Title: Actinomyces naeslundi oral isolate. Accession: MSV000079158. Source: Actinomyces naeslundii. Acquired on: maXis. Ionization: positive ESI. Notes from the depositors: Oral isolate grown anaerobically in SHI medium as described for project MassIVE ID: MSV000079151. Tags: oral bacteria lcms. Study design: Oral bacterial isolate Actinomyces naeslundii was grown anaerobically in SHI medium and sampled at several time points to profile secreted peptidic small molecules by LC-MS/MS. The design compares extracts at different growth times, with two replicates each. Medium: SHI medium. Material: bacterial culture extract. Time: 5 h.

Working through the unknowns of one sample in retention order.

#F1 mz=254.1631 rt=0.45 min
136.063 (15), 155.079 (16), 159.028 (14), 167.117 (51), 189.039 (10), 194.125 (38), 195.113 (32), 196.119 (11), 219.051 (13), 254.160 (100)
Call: Ion formula C11H20N5O2+; adduct and structure open. This scan alone may not settle the call.

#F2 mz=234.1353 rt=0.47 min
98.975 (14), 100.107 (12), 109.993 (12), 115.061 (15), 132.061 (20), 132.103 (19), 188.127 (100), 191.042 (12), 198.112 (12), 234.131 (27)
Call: Tentative composition C10H20NO5+.

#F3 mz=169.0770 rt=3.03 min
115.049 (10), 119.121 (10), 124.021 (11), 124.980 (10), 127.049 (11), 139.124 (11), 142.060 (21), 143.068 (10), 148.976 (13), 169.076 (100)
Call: Tentative composition C11H9N2+. The call may need more than this one scan.

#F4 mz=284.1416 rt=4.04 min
115.064 (11), 130.064 (100, C9H8N+), 130.118 (10), 132.078 (10), 148.033 (10), 149.009 (11), 173.153 (10), 228.061 (12), 255.218 (13), 260.986 (11)
Call: [M+H]+ of C16H17N3O2; a weak lead is cyclo(L-Trp-L-Pro), O=C1NC(Cc2c[nH]c3ccccc23)C(=O)N2CCCC12 or something close to it.
Ranked candidates for C16H17N3O2 [M+H]+: cyclo(L-Trp-L-Pro), O=C1NC(Cc2c[nH]c3ccccc23)C(=O)N2CCCC12 (58%); none of these (42%)

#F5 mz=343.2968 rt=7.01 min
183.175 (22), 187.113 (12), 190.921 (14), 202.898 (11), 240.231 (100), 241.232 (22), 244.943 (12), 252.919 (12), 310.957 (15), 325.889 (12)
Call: Tentative composition C19H39N2O3+.

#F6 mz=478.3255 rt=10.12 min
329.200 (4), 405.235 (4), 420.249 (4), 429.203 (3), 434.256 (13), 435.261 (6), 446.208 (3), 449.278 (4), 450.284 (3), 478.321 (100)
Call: Tentative composition C33H40N3+.

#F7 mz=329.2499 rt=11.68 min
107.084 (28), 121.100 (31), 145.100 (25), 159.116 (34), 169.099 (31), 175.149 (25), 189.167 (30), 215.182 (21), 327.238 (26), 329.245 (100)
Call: Tentative composition C22H33O2+. This scan alone may not settle the call. Much of the strong signal is not assigned to this ion.

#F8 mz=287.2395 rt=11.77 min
105.072 (7), 107.084 (7), 109.101 (6, C8H13+), 115.054 (8, C9H7+), 117.071 (12), 123.116 (8, C9H15+), 135.080 (100, C9H11O+), 136.083 (6), 137.131 (6, C10H17+), 287.236 (46, C20H31O+ precursor)
Call: Tentative composition C20H31O+.

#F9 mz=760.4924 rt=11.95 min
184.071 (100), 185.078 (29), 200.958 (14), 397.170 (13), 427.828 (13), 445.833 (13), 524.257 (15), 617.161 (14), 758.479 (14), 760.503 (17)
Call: Tentatively the lipid PE 38:7;O (C43H72NO9P, [M+H-H2O]+).

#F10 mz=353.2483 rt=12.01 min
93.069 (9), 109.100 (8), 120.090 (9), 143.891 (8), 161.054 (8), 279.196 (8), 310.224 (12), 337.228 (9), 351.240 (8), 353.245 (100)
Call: Tentative composition C22H34NaO2+. This ion alone may not settle the call.

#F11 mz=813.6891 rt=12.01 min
125.981 (2), 132.983 (2), 184.073 (100, C5H15NO4P+), 185.078 (6), 187.108 (3), 428.343 (2), 446.839 (2), 725.210 (2), 811.668 (4), 813.682 (33, C47H94N2O6P+ precursor)
Call: Tentatively the lipid SM 42:2;O2 (C47H93N2O6P, [M+H]+). This scan alone may not settle the call.

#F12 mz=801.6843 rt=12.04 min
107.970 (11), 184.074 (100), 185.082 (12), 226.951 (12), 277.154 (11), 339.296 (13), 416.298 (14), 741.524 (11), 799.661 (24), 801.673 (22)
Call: Tentative composition C46H94N2O6P+.

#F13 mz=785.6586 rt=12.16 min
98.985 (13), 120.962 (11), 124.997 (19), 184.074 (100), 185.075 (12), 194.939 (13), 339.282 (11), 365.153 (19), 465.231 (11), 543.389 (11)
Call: Tentative composition C45H90N2O6P+.

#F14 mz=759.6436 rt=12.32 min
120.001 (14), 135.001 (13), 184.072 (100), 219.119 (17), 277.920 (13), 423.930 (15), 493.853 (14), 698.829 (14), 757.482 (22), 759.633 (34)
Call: Likely the lipid SM 38:1;O2 (C43H87N2O6P, [M+H]+). Much of the strong signal is not assigned to this ion.

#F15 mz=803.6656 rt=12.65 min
158.961 (17), 174.951 (13), 184.073 (100, C5H15NO4P+), 185.072 (27), 226.957 (14), 488.789 (10), 511.131 (10), 800.664 (12), 801.675 (23), 803.672 (17)
Call: Tentative composition C45H92N2O7P+.
